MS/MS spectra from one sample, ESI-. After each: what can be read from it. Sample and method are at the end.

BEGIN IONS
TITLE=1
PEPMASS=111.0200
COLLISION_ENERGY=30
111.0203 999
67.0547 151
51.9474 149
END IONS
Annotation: The ion is C4H3N2O2-. This ion alone may not settle the call. It comes off at 501 s.

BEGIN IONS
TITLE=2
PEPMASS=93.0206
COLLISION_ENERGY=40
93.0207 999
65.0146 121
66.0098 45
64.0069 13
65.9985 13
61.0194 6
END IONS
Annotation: C3HN4-; most likely C3H2N4 as [M-H]-. No structure assigned. It comes off at 501 s.

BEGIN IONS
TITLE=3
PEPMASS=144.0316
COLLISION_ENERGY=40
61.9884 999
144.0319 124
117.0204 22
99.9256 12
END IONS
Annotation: Best ion formula, uncertain: C6H2N5-. Some main peaks are unassigned, so the spectrum may be mixed. The spectrum may be mixed. It comes off at 501 s.

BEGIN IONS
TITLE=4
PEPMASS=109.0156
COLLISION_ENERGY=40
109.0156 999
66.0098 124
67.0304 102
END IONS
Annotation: C3HN4O-; most likely C3H2N4O as [M-H]-. No structure assigned. Estimated probability 0.84. It comes off at 501 s.

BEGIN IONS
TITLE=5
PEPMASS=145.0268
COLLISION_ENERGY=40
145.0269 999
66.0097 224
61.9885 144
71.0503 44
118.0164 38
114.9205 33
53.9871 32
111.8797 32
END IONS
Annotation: Best ion formula, uncertain: C5HN6-. This scan alone may not settle the call. The spectrum may be mixed. It comes off at 503 s.

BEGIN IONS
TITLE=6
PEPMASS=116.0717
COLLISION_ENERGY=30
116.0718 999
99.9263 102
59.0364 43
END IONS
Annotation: Best ion formula, uncertain: C5H10NO2-. This scan alone may not settle the call. It comes off at 505 s.

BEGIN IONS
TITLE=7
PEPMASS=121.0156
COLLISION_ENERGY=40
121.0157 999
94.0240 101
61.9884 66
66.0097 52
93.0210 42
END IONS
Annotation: Best ion formula, uncertain: C4HN4O-. This scan alone may not settle the call. The spectrum may be mixed. It comes off at 505 s.

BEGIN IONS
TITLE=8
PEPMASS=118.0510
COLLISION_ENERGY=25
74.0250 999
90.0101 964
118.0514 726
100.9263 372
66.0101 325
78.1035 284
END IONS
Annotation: [M-H]- of C4H9NO3; best candidate, uncertain: threonine, CC(O)C(N)C(=O)O. The spectrum may be mixed. It comes off at 505 s.

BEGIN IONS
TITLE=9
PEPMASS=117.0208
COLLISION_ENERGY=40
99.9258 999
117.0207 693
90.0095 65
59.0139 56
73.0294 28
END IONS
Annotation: Reads as inorganic or metal-containing ion. Estimated probability 0.80. The spectrum may be mixed. It comes off at 505 s.

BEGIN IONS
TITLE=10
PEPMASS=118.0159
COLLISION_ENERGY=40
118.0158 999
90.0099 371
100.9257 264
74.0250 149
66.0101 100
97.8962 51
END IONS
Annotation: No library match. Formula: undetermined. Losses from the precursor: CO2 to 74.0250. By mass alone: 74.0250 C2H4NO2-. Commonly read as 74.0250 (glycinate), though other structures fit. The spectrum may be mixed. It comes off at 506 s.

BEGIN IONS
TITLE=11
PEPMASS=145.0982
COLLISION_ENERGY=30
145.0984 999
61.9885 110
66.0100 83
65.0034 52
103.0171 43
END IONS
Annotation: Best ion formula, uncertain: C6H13N2O2-. The spectrum may be mixed. It comes off at 507 s.

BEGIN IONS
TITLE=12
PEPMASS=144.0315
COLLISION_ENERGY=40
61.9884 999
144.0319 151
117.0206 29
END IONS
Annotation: Best ion formula, uncertain: C6H2N5-. Some main peaks are unassigned, so the spectrum may be mixed. The spectrum may be mixed. It comes off at 507 s.

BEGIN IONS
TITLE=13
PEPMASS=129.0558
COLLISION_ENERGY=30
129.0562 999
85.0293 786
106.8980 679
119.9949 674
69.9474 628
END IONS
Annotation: The ion is C6H9O3-. It comes off at 507 s.

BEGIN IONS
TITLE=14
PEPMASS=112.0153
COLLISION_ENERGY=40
112.0156 999 precursor
68.0016 830 C2N2O-•
68.9958 139
110.0357 123
END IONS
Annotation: Best ion formula, uncertain: C3H2N3O2-. Estimated probability 0.83. The spectrum may be mixed. It comes off at 507 s.

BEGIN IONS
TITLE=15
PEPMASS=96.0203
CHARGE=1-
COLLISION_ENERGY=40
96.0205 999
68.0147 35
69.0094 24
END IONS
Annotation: C3H2N3O-; most likely C3H3N3O as [M-H]-. No structure assigned. It comes off at 509 s.

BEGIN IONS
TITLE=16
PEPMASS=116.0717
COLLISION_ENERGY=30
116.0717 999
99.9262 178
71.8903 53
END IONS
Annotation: Best ion formula, uncertain: C5H10NO2-. This scan alone may not settle the call. It comes off at 510 s.

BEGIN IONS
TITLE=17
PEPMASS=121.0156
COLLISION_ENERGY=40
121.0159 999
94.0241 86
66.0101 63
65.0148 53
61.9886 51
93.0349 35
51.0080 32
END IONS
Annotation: Best ion formula, uncertain: C4HN4O-. The spectrum may be mixed. It comes off at 510 s.

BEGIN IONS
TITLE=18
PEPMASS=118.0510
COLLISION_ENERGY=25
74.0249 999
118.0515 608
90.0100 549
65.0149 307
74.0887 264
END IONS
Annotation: C4H8NO3-; most likely C4H9NO3 as [M-H]-. No structure assigned. The spectrum may be mixed. It comes off at 511 s.

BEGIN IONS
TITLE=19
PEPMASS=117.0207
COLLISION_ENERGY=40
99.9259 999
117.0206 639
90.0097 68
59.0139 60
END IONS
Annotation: Reads as inorganic or metal-containing ion. This scan alone may not settle the call. Estimated probability 0.78. The spectrum may be mixed. It comes off at 511 s.

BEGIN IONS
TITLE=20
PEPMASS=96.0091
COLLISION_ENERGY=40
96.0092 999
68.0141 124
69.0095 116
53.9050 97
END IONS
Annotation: The ion is C4H2NO2-. The spectrum may be mixed. It comes off at 511 s.

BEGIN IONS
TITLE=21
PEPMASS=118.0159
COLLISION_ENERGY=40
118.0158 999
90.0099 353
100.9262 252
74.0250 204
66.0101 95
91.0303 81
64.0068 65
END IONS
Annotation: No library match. Formula: undetermined. Losses from the precursor: CO2 to 74.0250. By mass alone: 74.0250 C2H4NO2-. Commonly read as 74.0250 (glycinate), though other structures fit. The spectrum may be mixed. It comes off at 511 s.

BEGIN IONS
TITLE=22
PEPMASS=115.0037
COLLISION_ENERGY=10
71.0138 999 C3H3O2-
106.0446 803
END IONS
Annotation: The ion is C4H3O4-. This scan alone may not settle the call. Estimated probability 0.98. The spectrum may be mixed. It comes off at 512 s.

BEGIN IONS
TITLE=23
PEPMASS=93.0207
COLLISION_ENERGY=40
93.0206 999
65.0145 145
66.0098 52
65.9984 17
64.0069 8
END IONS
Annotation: C3HN4-; most likely C3H2N4 as [M-H]-. No structure assigned. It comes off at 512 s.

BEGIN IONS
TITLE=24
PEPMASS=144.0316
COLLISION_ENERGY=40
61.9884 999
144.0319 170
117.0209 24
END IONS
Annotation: Best ion formula, uncertain: C6H2N5-. Some main peaks are unassigned, so the spectrum may be mixed. The spectrum may be mixed. It comes off at 512 s.

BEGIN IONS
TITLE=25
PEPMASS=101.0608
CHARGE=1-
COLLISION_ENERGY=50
101.0608 999 precursor
59.0136 133 C2H3O2-
72.9714 56
END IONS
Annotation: C5H9O2-; most likely C5H10O2 as [M-H]-. No structure assigned. This scan alone may not settle the call. Estimated probability 0.73. It comes off at 514 s.
Possible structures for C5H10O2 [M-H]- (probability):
- Methyl isobutyrate, COC(=O)C(C)C, p=0.10
- something else, p=0.90

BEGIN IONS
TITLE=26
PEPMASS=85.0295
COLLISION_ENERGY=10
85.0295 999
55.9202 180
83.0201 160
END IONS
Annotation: The ion is C4H5O2-. Possibly formed in the source. The spectrum may be mixed. It comes off at 514 s.

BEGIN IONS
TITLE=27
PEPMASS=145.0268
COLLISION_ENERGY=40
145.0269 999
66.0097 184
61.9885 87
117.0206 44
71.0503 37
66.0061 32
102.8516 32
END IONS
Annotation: Best ion formula, uncertain: C5HN6-. This scan alone may not settle the call. The spectrum may be mixed. It comes off at 514 s.

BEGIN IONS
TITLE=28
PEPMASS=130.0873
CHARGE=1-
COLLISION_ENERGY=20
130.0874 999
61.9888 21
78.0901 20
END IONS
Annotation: Best ion formula, uncertain: C6H12NO2-. This scan alone may not settle the call. It comes off at 515 s.

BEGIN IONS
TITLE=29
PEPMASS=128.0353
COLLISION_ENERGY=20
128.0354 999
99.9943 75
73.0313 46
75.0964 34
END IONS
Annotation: Best ion formula, uncertain: C5H6NO3-. It comes off at 515 s.

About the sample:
MS platform: Thermo Orbitrap Exploris 120
This injection: run type: pooled QC; chromatography: HILIC; Atlantis Premier BEH Z-HILIC Column (2.1 × 100 mm, 1.7 μm); material: Tumor cells
Data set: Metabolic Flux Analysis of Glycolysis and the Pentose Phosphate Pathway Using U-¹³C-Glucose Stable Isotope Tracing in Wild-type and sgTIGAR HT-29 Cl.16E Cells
